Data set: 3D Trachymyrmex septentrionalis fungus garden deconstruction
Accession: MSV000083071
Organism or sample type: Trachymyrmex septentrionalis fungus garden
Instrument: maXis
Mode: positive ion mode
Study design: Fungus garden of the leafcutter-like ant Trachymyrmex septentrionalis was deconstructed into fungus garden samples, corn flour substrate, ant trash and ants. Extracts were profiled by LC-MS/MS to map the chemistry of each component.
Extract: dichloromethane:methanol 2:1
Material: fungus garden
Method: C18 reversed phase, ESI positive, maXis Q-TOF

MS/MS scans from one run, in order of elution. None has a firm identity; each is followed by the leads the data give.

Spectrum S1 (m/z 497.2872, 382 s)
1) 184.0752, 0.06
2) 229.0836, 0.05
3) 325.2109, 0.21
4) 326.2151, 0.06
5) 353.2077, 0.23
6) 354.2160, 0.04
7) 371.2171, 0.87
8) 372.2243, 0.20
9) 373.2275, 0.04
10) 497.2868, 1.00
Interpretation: Tentative composition C28H42NaO6+. This ion alone may not settle the call.

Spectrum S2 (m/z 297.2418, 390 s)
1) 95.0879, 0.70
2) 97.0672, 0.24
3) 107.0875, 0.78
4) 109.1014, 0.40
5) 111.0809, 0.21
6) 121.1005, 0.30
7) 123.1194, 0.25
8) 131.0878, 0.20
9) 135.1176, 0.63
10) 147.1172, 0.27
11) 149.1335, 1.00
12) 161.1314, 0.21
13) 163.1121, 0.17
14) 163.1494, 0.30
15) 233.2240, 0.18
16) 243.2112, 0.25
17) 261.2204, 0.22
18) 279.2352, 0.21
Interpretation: The ion is C18H33O3+. A better scan would help confirm this.

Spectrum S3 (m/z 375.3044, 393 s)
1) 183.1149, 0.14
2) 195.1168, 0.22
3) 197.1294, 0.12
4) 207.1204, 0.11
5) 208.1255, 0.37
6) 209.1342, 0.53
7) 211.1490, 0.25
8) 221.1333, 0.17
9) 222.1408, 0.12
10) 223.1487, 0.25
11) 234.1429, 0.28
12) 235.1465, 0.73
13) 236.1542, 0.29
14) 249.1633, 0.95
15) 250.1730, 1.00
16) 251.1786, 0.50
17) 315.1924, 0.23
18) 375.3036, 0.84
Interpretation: Tentative composition C28H39+. This ion alone may not settle the call. Estimated probability 0.83.
Peak formulas, by exact mass: 195.1168: C15H15+; 208.1255: C16H16+•; 209.1342: C16H17+; 211.1490: C16H19+; 221.1333: C17H17+; 222.1408: C17H18+•; 223.1487: C17H19+; 249.1633: C19H21+; 250.1730: C19H22+•; 375.3036: C28H39+ (precursor)

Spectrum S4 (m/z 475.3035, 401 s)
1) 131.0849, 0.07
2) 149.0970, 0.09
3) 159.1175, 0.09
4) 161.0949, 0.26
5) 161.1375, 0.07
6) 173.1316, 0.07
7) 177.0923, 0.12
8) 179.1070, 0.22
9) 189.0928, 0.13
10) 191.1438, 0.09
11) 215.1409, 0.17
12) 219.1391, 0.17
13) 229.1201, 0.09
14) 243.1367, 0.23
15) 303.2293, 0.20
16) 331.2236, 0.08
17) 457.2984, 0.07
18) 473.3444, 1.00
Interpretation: Tentative composition C28H43O6+. A better scan would help confirm this.

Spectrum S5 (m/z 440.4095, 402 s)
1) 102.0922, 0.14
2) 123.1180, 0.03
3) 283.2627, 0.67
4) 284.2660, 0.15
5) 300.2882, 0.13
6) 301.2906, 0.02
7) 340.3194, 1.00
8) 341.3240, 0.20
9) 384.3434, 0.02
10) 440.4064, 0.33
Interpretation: The ion is C27H54NO3+. A better scan would help confirm this.

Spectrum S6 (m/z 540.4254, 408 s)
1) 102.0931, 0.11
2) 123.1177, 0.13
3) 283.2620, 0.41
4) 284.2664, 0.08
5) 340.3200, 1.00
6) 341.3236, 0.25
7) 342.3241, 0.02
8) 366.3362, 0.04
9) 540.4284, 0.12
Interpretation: Tentative composition C31H58NO6+. A better scan would help confirm this. Estimated probability 0.81.
Peak formulas, by exact mass: 123.1177: C9H15+; 340.3200: C21H42NO2+; 366.3362: C23H44NO2+; 540.4284: C31H58NO6+ (precursor)

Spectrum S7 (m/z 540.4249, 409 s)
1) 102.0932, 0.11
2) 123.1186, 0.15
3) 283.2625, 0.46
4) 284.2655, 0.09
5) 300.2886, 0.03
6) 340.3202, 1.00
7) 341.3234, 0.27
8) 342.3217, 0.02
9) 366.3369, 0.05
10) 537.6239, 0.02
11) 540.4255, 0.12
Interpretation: Ion C31H58NO6+, likely [M+H]+ of C31H57NO6; structure open. Class: Fatty Acyls. Estimated probability 0.81.
Chance of each structure for C31H57NO6 [M+H]+: 23% CCCCCCCCCCCCCCCC(=O)OCCN1C(C)(C)CC(OC(=O)CCC(=O)O)CC1(C)C (in silico); 77% not listed
Peak formulas, by exact mass: 283.2625: C18H35O2+; 340.3202: C21H42NO2+; 366.3369: C23H44NO2+; 540.4255: C31H58NO6+ (precursor)

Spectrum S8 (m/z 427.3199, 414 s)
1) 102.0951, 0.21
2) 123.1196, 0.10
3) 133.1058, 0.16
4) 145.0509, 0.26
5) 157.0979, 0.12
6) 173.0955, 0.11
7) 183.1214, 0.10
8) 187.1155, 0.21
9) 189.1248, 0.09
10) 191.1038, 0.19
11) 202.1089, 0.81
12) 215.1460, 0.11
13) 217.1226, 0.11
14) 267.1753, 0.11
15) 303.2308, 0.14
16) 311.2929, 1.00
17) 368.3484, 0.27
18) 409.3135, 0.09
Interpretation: Tentative composition C28H43O3+. Much of the strong signal is not assigned to this ion.

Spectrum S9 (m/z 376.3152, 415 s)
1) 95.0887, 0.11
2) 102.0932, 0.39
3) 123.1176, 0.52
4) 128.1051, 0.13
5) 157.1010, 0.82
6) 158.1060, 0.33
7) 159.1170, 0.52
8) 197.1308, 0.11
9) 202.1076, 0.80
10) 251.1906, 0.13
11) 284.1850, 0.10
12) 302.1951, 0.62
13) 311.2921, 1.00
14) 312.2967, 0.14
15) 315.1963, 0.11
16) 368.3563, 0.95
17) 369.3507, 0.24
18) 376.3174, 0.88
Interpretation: By mass alone: 159.1170 C12H15+, 123.1176 C9H15+. No confident formula. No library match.

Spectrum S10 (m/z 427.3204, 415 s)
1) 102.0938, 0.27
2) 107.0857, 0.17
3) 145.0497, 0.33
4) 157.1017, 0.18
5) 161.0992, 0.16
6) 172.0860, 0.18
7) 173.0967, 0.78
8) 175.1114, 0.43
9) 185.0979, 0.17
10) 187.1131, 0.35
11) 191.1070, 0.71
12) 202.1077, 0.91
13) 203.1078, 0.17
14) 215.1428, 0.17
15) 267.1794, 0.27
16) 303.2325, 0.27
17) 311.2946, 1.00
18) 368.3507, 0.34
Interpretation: Tentative composition C28H43O3+. Estimated probability 0.84.
Peak formulas, by exact mass: 107.0857: C8H11+; 157.1017: C12H13+; 173.0967: C12H13O+; 175.1114: C12H15O+; 185.0979: C13H13O+; 187.1131: C13H15O+; 191.1070: C12H15O2+; 203.1078: C13H15O2+; 215.1428: C15H19O+; 303.2325: C20H31O2+; 311.2946: C20H39O2+

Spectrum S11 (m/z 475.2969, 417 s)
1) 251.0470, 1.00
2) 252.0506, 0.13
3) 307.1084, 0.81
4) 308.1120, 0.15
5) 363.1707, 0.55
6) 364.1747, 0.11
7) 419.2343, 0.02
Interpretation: Ion C28H44O4P+, likely [M+H]+ of C28H43O4P; structure open. Estimated probability 0.90.
Chance of each structure for C28H43O4P [M+H]+: 30% bis(2,4-ditert-butylphenyl) hydrogen phosphate, CC(C)(C)c1ccc(OP(=O)(O)Oc2ccc(C(C)(C)C)cc2C(C)(C)C)c(C(C)(C)C)c1; 7% bis(2,6-ditert-butylphenyl) hydrogen phosphate, CC(C)(C)c1cccc(C(C)(C)C)c1OP(=O)(O)Oc1c(C(C)(C)C)cccc1C(C)(C)C; 4% CC(C)(C)CC(C)(C)c1ccc(OP(=O)(O)Oc2ccc(C(C)(C)CC(C)(C)C)cc2)cc1; 3% bis(3,5-ditert-butylphenyl) hydrogen phosphate, CC(C)(C)c1cc(OP(=O)(O)Oc2cc(C(C)(C)C)cc(C(C)(C)C)c2)cc(C(C)(C)C)c1; 56% not listed
Peak formulas, by exact mass: 251.0470: C12H12O4P+; 307.1084: C16H20O4P+

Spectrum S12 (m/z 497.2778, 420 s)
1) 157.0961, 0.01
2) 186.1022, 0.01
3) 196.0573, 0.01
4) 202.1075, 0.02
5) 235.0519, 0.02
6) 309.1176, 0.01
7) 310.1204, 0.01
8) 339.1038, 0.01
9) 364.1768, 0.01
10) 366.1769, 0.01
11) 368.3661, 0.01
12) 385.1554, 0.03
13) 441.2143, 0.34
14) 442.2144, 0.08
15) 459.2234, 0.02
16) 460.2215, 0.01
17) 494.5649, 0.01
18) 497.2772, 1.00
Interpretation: Tentative composition C24H41N4O5S+. A better scan would help confirm this.

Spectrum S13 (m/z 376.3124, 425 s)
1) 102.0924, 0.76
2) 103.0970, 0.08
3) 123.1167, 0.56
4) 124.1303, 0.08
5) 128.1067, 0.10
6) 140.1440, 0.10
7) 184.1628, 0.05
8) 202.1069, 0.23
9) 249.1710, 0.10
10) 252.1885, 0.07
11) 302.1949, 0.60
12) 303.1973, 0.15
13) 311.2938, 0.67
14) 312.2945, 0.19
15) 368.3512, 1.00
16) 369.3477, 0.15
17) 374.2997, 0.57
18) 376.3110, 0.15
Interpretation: By mass alone: 140.1440 C9H18N+, 123.1167 C9H15+, 102.0924 C5H12NO+. No confident formula. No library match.

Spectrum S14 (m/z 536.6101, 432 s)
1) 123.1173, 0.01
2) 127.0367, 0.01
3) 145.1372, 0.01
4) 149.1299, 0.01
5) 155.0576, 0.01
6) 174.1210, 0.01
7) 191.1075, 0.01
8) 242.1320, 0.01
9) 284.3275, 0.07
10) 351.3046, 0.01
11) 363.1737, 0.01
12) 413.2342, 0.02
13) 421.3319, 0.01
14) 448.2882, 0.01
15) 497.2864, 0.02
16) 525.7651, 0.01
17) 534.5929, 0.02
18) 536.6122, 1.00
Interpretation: Tentative composition C37H78N+. A better scan would help confirm this.

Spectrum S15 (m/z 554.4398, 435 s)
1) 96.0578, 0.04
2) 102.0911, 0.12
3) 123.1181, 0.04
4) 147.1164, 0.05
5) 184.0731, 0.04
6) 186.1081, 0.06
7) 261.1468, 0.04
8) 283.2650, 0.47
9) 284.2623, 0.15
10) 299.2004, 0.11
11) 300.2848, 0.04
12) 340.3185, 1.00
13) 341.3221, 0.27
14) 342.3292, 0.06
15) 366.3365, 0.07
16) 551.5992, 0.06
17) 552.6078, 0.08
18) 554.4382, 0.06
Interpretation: The ion is C32H60NO6+. A better scan would help confirm this.

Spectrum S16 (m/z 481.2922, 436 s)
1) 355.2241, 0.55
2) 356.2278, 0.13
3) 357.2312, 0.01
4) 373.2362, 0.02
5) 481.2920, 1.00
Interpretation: Ion C28H42NaO5+, likely [M+Na]+ of C28H42O5; structure open. Estimated probability 0.79.
Chance of each structure for C28H42O5 [M+Na]+: 30% Chaxine B, CC(C)C(C)C=CC(C)C1CCC2C(=CC(=O)OC3(C)CCC(O)CC3=O)C(=O)CCC21C; 3% CC(C)C(C)C=CC(C)C1CCC2C(=CC(=O)OC3CCC(C)(O)C(=O)C3)C(=O)CCC21C; 67% not listed
Peak formulas, by exact mass: 355.2241: C21H32NaO3+; 481.2920: C28H42NaO5+ (precursor)

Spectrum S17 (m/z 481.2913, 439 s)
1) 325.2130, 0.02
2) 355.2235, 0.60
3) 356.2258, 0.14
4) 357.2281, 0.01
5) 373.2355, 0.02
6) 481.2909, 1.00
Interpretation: Ion C28H42NaO5+, likely [M+Na]+ of C28H42O5; structure open. A better scan would help confirm this. Estimated probability 0.74.
Chance of each structure for C28H42O5 [M+Na]+: 29% Chaxine B, CC(C)C(C)C=CC(C)C1CCC2C(=CC(=O)OC3(C)CCC(O)CC3=O)C(=O)CCC21C; 71% not listed
Peak formulas, by exact mass: 355.2235: C21H32NaO3+; 481.2909: C28H42NaO5+ (precursor)

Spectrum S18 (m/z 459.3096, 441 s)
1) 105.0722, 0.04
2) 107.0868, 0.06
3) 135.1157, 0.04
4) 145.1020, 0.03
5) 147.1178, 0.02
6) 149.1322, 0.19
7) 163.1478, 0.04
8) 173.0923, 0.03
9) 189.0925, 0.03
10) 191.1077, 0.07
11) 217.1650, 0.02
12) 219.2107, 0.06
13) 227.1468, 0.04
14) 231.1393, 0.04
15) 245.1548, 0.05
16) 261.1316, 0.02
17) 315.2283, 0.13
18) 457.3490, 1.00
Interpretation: The ion is C28H43O5+. A better scan would help confirm this. Much of the strong signal is not assigned to this ion.

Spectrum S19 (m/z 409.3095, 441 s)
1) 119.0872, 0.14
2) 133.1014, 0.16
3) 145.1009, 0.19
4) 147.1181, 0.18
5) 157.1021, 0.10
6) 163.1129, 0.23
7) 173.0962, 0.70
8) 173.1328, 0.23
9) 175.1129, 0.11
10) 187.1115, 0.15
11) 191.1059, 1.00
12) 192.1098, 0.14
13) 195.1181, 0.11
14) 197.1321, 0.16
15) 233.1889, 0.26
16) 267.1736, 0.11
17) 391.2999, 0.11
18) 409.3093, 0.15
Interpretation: Tentative composition C28H41O2+. Estimated probability 0.79.
Peak formulas, by exact mass: 133.1014: C10H13+; 145.1009: C11H13+; 147.1181: C11H15+; 157.1021: C12H13+; 163.1129: C11H15O+; 173.0962: C12H13O+; 173.1328: C13H17+; 175.1129: C12H15O+; 187.1115: C13H15O+; 195.1181: C15H15+; 197.1321: C15H17+; 267.1736: C19H23O+; 391.2999: C28H39O+; 409.3093: C28H41O2+ (precursor)

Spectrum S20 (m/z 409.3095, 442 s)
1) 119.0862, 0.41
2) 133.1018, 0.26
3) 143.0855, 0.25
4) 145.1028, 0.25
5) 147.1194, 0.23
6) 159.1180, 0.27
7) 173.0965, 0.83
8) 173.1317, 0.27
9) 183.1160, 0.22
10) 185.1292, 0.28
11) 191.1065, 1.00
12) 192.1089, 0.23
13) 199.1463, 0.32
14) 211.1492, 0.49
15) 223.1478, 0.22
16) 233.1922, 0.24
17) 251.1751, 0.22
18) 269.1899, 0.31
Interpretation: Tentative composition C28H41O2+. A better scan would help confirm this. Estimated probability 0.77.
Peak formulas, by exact mass: 119.0862: C9H11+; 133.1018: C10H13+; 143.0855: C11H11+; 159.1180: C12H15+; 173.0965: C12H13O+; 191.1065: C12H15O2+; 211.1492: C16H19+; 223.1478: C17H19+; 233.1922: C16H25O+; 269.1899: C19H25O+

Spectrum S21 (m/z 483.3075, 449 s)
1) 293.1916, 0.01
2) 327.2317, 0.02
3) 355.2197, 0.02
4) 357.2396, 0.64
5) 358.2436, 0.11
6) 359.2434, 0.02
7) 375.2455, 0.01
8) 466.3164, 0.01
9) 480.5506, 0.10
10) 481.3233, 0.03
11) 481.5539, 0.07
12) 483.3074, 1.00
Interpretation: Ion C28H44NaO5+, likely [M+Na]+ of C28H44O5; structure open. Estimated probability 0.83.
Chance of each structure for C28H44O5 [M+Na]+: 41% Chaxine D, CC(C)C(C)CCC(C)C1CCC2C(=CC(=O)OC3(C)CCC(O)CC3=O)C(=O)CCC21C; 59% not listed
Peak formulas, by exact mass: 357.2396: C21H34NaO3+; 483.3074: C28H44NaO5+ (precursor)

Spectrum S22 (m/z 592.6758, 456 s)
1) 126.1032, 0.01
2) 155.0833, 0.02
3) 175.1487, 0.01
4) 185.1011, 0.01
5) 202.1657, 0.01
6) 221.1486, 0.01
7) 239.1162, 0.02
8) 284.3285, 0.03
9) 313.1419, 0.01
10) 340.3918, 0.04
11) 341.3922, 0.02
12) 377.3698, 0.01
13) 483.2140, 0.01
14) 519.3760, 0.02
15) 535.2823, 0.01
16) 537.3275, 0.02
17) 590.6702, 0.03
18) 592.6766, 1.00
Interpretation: Tentative composition C41H86N+.

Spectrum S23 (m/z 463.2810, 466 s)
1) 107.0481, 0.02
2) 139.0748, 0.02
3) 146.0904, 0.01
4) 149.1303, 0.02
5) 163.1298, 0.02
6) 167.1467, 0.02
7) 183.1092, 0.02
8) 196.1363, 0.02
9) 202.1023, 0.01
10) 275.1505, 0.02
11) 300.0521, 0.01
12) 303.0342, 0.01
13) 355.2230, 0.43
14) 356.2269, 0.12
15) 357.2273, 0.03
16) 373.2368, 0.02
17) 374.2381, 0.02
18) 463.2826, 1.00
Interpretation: Tentative composition C28H40NaO4+. A better scan would help confirm this.

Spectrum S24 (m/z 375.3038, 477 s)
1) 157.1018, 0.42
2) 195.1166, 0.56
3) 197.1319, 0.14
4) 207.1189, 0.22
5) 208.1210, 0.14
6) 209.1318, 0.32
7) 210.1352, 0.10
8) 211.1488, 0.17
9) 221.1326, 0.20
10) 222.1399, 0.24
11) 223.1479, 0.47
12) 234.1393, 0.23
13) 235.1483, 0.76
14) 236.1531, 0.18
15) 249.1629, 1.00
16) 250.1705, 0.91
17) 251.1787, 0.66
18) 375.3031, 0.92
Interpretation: Tentative composition C28H39+. Possibly formed in the source. Estimated probability 0.82.
Peak formulas, by exact mass: 157.1018: C12H13+; 195.1166: C15H15+; 197.1319: C15H17+; 207.1189: C16H15+; 209.1318: C16H17+; 211.1488: C16H19+; 221.1326: C17H17+; 222.1399: C17H18+•; 223.1479: C17H19+; 235.1483: C18H19+; 249.1629: C19H21+; 251.1787: C19H23+; 375.3031: C28H39+ (precursor)

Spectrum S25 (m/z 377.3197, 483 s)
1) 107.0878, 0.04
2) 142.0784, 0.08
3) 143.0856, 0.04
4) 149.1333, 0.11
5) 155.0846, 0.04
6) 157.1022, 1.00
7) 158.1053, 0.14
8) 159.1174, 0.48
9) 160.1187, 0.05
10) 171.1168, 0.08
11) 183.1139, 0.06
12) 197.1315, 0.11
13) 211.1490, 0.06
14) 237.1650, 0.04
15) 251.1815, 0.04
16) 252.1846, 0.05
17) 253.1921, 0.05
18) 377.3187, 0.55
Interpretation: Tentative composition C28H41+. Estimated probability 0.75.
Peak formulas, by exact mass: 149.1333: C11H17+; 157.1022: C12H13+; 159.1174: C12H15+; 171.1168: C13H15+; 211.1490: C16H19+; 377.3187: C28H41+ (precursor)
